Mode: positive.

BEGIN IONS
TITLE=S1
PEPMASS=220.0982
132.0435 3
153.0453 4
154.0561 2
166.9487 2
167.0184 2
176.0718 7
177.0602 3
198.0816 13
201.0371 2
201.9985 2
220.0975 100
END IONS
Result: Tentative composition C12H14NO3+. A better scan would help confirm this. Eluted at 142 s.

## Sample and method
Organism or sample type: Homo sapiens
MS platform: maXis
Study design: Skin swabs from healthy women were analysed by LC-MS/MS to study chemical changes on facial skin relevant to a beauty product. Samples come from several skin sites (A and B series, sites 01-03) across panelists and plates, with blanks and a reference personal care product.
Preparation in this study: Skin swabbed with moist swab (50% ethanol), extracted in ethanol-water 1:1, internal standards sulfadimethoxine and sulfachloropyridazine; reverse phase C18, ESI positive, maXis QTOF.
Sample: extract: ethanol-water 1:1; clinical group: healthy; material: facial skin swab; method: C18 reverse phase, ESI positive, maXis
Study: Shiseido skin samples
